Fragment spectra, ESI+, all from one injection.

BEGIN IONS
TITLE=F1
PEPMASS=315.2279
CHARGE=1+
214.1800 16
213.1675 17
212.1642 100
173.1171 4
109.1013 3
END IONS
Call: Ranked ion formulas (unconfirmed): C16H31N2O4+ 0.82. Top candidate: [M+H]+ of C16H30N2O4. Under C16H31N2O4+: fragments: 214.1800 C12H24NO2+, 212.1642 C12H22NO2+, 173.1171 C9H17O3+. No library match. It comes off at 117 s.

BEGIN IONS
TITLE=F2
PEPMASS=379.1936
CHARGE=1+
379.1931 100 C22H24FN4O+ precursor
348.1704 20
347.1671 100 C21H20FN4+ (loss of CH4O)
END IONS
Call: Tentative composition C22H24FN4O+. Confidence 0.56. It comes off at 118 s.

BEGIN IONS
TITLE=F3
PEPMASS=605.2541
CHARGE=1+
605.2537 100 C22H47NaO15P+ precursor
500.1945 2
499.1905 7 C18H37NaO12P+ (loss of C4H10O3)
482.2666 1
481.2604 5 C20H42NaO11+ (loss of C2H5O4P)
456.1660 1
455.1645 10 C16H33NaO11P+ (loss of C6H14O4)
438.2386 4
437.2350 16 C18H38NaO10+ (loss of C4H9O5P)
419.2240 3 C18H36NaO9+ (loss of C4H11O6P)
412.1420 3
411.1383 15 C14H29NaO10P+ (loss of C8H18O5)
394.2127 4
393.2087 20 C16H34NaO9+
375.1985 6 C16H32NaO8+
368.1156 3
367.1122 17 C12H25NaO9P+
350.1864 5
349.1827 23 C14H30NaO8+
332.1764 1
331.1720 8 C14H28NaO7+
324.0901 1
323.0859 12 C10H21NaO8P+
306.1600 3
305.1564 20 C12H26NaO7+
297.0720 1
288.1498 2
287.1460 10 C12H24NaO6+
279.0597 3 C8H17NaO7P+
262.1338 2
261.1304 13 C10H22NaO6+
243.1199 7 C10H20NaO5+
217.1044 5 C8H18NaO5+
199.0970 1 C10H15O4+
173.0781 1 C6H14NaO4+
89.0601 1 C4H9O2+
END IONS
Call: C22H47NaO15P+; most likely C22H47O15P as [M+Na]+. No structure assigned. Likely class: Organic phosphoric acids and derivatives. Another ion of the same compound would help confirm this. Confidence 0.76. It comes off at 119 s.

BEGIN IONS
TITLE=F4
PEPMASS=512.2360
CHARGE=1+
433.2835 4
432.2794 15
416.2566 17
415.2530 69 C18H39O10+ (loss of H3NO3S)
371.2269 4
327.2000 3
221.1380 5 C10H21O5+
177.1118 24
134.0891 6
133.0858 78
131.0703 3
90.0634 5
89.0601 100 C4H9O2+
87.0445 6 C4H7O2+
END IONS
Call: [M+NH4]+ of C18H38O13S, probably O=S(=O)(O)OCCOCCOCCOCCOCCOCCOCCOCCOCCO. Likely class: Organic sulfuric acids and derivatives. Confidence 0.71. It comes off at 121 s.
Candidates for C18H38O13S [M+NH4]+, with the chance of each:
  O=S(=O)(O)OCCOCCOCCOCCOCCOCCOCCOCCOCCO, p=71%
  none of these, p=29%

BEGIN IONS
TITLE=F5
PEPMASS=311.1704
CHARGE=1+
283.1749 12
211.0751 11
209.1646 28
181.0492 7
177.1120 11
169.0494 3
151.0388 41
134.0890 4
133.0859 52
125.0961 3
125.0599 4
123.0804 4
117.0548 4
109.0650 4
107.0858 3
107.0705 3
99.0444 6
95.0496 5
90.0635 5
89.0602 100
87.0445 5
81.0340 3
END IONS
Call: Mass differences fit CO to 283.1749. Small ions: 99.0444 C5H7O2+, 89.0602 C4H9O2+. Ranked ion formulas (unconfirmed): C14H23N4O4+ 0.12. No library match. It comes off at 122 s.

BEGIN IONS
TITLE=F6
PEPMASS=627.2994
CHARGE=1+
627.3009 4 C24H52O16P+ precursor
583.2720 4 C22H48O15P+ (loss of C2H4O)
319.1149 4
257.0782 4
213.0521 4 C6H14O6P+
177.1120 13
169.0259 16 C4H10O5P+
134.0893 5
133.0859 58
124.9999 32 C2H6O4P+
98.9845 3
90.0635 5
89.0602 100 C4H9O2+
87.0445 7 C4H7O2+
END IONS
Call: C24H52O16P+; most likely C24H51O16P as [M+H]+. No structure assigned. Likely class: Organic phosphoric acids and derivatives. Confidence 0.88. It comes off at 124 s.
Candidates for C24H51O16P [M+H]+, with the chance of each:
  O=P(O)(OCCOCCOCCOCCOCCOCCO)OCCOCCOCCOCCOCCOCCO (in silico), p=7%
  O=P(O)(O)OCCOCCOCCOCCOCCOCCOCCOCCOCCOCCOCCOCCO (in silico), p=7%
  none of these, p=86%

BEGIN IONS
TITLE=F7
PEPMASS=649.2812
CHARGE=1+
649.2797 100 C24H51NaO16P+ precursor
587.2431 4 C22H45NaO14P+ (loss of C2H6O2)
544.2241 2
543.2167 7 C20H41NaO13P+ (loss of C4H10O3)
526.2920 4
525.2873 14 C22H46NaO12+ (loss of C2H5O4P)
507.2776 2 C22H44NaO11+ (loss of C2H7O5P)
500.1914 2
499.1908 8 C18H37NaO12P+ (loss of C6H14O4)
482.2638 5
481.2608 18 C20H42NaO11+ (loss of C4H9O5P)
463.2508 4 C20H40NaO10+ (loss of C4H11O6P)
455.1649 9 C16H33NaO11P+ (loss of C8H18O5)
438.2378 4
437.2351 19 C18H38NaO10+
419.2245 6 C18H36NaO9+
412.1414 2
411.1382 11 C14H29NaO10P+
394.2130 4
393.2088 17 C16H34NaO9+
375.1979 6 C16H32NaO8+
367.1122 12 C12H25NaO9P+
350.1856 2
349.1829 14 C14H30NaO8+
331.1734 7 C14H28NaO7+
323.0863 8 C10H21NaO8P+
305.1565 10 C12H26NaO7+
287.1472 6 C12H24NaO6+
279.0600 2 C8H17NaO7P+
261.1303 7 C10H22NaO6+
243.1200 6 C10H20NaO5+
217.1042 4 C8H18NaO5+
181.0516 2
139.0405 2
123.0458 2
89.0601 2 C4H9O2+
END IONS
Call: C24H51NaO16P+; most likely C24H51O16P as [M+Na]+. No structure assigned. Likely class: Organic phosphoric acids and derivatives. Another ion of the same compound would help confirm this. Confidence 0.81. It comes off at 125 s.

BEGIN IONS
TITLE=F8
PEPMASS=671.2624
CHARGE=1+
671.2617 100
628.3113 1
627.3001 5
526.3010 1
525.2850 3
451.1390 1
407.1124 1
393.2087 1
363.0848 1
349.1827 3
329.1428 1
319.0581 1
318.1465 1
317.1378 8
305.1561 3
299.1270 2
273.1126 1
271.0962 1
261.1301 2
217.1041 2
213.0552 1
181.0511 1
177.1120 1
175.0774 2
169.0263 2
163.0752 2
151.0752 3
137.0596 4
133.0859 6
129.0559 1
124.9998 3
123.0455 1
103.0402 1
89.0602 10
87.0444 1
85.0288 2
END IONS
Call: Small ions: 89.0602 C4H9O2+, 87.0444 C4H7O2+, 85.0288 C4H5O2+. Formula: undetermined. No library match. It comes off at 126 s.

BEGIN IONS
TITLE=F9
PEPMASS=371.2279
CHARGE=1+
327.2008 12 C14H31O8+ (loss of C2H4O)
268.1945 13
268.1614 3
177.1120 17
151.0770 3
137.0599 3
135.0804 3
134.0892 5
133.0859 65
123.0807 5 C8H11O+
123.0441 8 C7H7O2+
109.0651 3
103.0392 7 C4H7O3+
99.0444 10 C5H7O2+
95.0495 4
90.0634 5
89.0602 100 C4H9O2+
87.0445 8 C4H7O2+
85.0289 4
END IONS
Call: Tentative composition C16H35O9+. May be an in-source fragment. Confidence 0.78. It comes off at 127 s.

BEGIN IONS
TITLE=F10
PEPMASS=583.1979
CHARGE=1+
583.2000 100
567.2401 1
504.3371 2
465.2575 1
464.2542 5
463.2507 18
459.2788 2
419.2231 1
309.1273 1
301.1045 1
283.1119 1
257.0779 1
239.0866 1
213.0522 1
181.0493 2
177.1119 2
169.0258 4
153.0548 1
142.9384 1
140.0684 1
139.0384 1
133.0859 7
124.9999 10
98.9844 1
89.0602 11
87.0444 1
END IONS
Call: Small ions: 89.0602 C4H9O2+, 87.0444 C4H7O2+. Formula: undetermined. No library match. It comes off at 127 s.

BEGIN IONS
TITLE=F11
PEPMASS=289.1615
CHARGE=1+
289.1617 100 C10H21N6O4+ precursor
271.0600 1
255.1227 1
243.0652 1
215.0698 1
207.0650 1
179.0701 1
165.0544 3
163.0388 1
161.0590 1
151.0390 1
149.0232 1
147.0439 2
139.0388 15
135.0439 1
125.0598 1
123.0441 8
109.0651 1
99.0443 1 C5H7O2+ (loss of C5H14N6O2)
95.0497 1 C6H7O+ (loss of C4H14N6O3)
END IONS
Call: Tentative composition C10H21N6O4+. The call may need more than this one scan. Confidence 0.57. It comes off at 128 s.
Candidates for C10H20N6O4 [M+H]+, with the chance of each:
  COCN(CO)c1nc(N)nc(N(COC)COC)n1, p=27%
  COCNc1nc(NCOC)nc(N(CO)COC)n1, p=7%
  none of these, p=66%

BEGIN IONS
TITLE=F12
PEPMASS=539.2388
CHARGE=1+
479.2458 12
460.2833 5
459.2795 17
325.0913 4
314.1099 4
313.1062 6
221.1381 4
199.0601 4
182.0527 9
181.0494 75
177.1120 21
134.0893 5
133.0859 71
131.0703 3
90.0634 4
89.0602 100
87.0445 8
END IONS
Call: Small ions: 89.0602 C4H9O2+, 87.0445 C4H7O2+. Ranked ion formulas (unconfirmed): C29H35N2O8+ 0.14. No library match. It comes off at 129 s.

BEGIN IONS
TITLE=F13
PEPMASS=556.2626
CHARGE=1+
477.3094 6
476.3072 16
460.2816 15
459.2793 56 C20H43O11+ (loss of H3NO3S)
447.3537 3
348.1582 3
347.1482 14
329.1424 3
301.1062 4
268.0807 8 C12H14NO6+
221.1380 5 C10H21O5+
219.1012 6 C13H15O3+
207.1016 4 C12H15O3+
189.0933 3
181.0879 6
181.0493 22 C9H9O4+
177.1119 26
175.0753 7 C11H11O2+
167.0701 6 C9H11O3+
163.0751 4
161.0615 3
151.0389 8 C8H7O3+
139.0390 5 C7H7O3+
137.0612 5
134.0893 5
133.0859 77
131.0701 5 C6H11O3+
124.0395 4
123.0443 5 C7H7O2+
90.0634 5
89.0602 100 C4H9O2+
87.0445 10 C4H7O2+
END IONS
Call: Tentatively O=S(=O)(O)OCCOCCOCCOCCOCCOCCOCCOCCOCCOCCO (C20H42O14S, [M+NH4]+). Confidence 0.61. It comes off at 130 s.
Candidates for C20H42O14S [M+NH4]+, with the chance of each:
  O=S(=O)(O)OCCOCCOCCOCCOCCOCCOCCOCCOCCOCCO, p=61%
  none of these, p=39%

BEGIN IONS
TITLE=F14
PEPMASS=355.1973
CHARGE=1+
327.2007 6 C14H31O8+ (loss of CO)
252.1956 8
177.1120 11
134.0892 4
133.0859 56
117.0548 5 C5H9O3+
109.0652 3
99.0443 3
90.0635 4
89.0602 100 C4H9O2+
87.0445 7 C4H7O2+
END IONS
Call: Tentative composition C15H31O9+. Another ion of the same compound would help confirm this. Confidence 0.59. It comes off at 133 s.

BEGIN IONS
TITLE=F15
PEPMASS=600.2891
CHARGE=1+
521.3355 5
520.3320 17
504.3085 12
503.3055 45 C22H47O12+ (loss of H3NO3S)
221.1380 4
181.0492 4 C9H9O4+
177.1119 24
134.0893 6
133.0859 76
131.0703 4
90.0633 4
89.0602 100 C4H9O2+
87.0445 10 C4H7O2+
END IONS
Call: Tentatively O=S(=O)(O)OCCOCCOCCOCCOCCOCCOCCOCCOCCOCCOCCO (C22H46O15S, [M+NH4]+). Confidence 0.66. It comes off at 133 s.
Candidates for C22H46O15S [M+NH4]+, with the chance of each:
  O=S(=O)(O)OCCOCCOCCOCCOCCOCCOCCOCCOCCOCCOCCO, p=66%
  none of these, p=34%

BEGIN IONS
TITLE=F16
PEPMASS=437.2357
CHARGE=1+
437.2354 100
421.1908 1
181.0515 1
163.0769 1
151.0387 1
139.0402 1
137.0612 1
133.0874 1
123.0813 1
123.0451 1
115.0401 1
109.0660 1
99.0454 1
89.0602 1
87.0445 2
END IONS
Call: Composition C18H38NaO10+; not identified further. Another ion of the same compound would help confirm this. It comes off at 134 s.

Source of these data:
Source given for the study: drinking fountain
Mass spectrometer: Q Exactive
Preparation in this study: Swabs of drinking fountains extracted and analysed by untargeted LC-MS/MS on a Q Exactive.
Setting: public drinking fountain
Material: drinking fountain swab
Project: Wide MS Course Human Habitat Group 5
Accession: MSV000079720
